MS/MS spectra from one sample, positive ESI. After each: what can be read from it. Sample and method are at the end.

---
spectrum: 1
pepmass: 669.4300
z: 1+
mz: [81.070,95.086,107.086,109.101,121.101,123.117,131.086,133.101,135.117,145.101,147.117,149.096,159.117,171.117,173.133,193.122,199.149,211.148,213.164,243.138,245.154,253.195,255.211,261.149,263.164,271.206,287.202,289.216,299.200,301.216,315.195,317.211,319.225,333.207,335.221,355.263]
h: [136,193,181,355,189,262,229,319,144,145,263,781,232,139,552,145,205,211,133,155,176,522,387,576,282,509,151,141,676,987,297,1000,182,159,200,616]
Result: Fragments with one fitting formula: 173.133 C13H17+, 159.117 C12H15+, 147.117 C11H15+, 133.101 C10H13+, 131.086 C10H11+, 123.117 C9H15+, 109.101 C8H13+, 95.086 C7H11+. No confident formula. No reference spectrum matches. Eluted at 5.6 min.

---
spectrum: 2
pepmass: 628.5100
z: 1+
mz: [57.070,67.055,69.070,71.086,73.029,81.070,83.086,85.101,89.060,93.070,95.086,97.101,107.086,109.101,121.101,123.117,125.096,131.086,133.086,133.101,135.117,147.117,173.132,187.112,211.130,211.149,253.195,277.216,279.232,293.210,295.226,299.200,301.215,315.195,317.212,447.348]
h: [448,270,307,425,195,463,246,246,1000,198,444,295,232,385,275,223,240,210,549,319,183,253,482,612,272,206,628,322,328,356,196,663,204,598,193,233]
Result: Fragments with one fitting formula: 133.101 C10H13+, 109.101 C8H13+, 95.086 C7H11+, 89.060 C4H9O2+, 81.070 C6H9+, 71.086 C5H11+, 69.070 C5H9+, 57.070 C4H9+. No confident formula. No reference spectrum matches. Eluted at 5.7 min.

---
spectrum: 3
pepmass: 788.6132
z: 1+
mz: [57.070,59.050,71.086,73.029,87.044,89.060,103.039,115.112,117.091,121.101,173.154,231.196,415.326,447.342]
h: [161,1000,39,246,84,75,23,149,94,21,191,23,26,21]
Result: Peaks explained: 173.154 C10H21O2+, 73.029 C3H5O2+, 59.050 C3H7O+. Ion C40H86NO13+, likely [M+NH4]+ of C40H82O13; structure open. Class: Organooxygen compounds. Eluted at 5.7 min.
Candidates for C40H82O13 [M+NH4]+, with the chance of each: CCCCOCC(C)OCC(C)OCC(C)OCC(C)OCC(C)OCC(C)OCC(C)OCC(C)OCC(C)OCC(C)OCC(C)OCC(C)O 0.40 | CCCCOC(C)COC(C)COC(C)COC(C)COC(C)COC(C)COC(C)COC(C)COC(C)COC(C)COC(C)COC(C)CO 0.26 | not listed 0.34

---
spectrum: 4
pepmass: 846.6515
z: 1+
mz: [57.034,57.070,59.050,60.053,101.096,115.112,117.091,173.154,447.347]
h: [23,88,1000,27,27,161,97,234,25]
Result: Fragments with one fitting formula: 59.050 C3H7O+, 57.070 C4H9+. No confident formula. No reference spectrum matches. Eluted at 5.8 min.

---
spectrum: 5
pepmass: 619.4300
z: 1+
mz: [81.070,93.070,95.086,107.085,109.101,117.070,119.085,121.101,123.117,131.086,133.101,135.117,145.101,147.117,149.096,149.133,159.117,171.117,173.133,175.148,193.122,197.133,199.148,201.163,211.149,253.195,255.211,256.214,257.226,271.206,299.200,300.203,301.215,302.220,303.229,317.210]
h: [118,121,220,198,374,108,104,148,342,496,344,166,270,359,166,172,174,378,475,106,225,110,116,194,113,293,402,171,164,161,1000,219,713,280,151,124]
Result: Tentative composition C40H59O5+. Eluted at 5.8 min.

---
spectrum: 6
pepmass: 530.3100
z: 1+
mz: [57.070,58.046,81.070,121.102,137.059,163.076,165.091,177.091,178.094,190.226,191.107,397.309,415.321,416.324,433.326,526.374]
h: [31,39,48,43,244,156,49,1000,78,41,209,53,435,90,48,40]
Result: Tentative composition C27H48NO7S+. Eluted at 5.9 min.

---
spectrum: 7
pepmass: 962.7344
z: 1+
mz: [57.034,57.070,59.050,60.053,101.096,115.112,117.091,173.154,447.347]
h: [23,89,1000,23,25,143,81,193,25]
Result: Fragments with one fitting formula: 59.050 C3H7O+, 57.070 C4H9+. No confident formula. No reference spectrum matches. Eluted at 5.9 min.

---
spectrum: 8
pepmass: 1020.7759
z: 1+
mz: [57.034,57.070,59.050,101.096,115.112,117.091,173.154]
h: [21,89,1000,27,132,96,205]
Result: Fragments with one fitting formula: 59.050 C3H7O+, 57.070 C4H9+. No confident formula. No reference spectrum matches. Eluted at 6.0 min.

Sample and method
Organism or sample type: Rattus norvegicus
MS platform: Q Exactive
Study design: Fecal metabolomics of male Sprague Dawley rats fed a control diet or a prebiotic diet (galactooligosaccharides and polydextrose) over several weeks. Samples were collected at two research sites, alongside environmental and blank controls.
Material: feces
Study: ONR RatStudy
Tags: Sleep Deprivation
Repository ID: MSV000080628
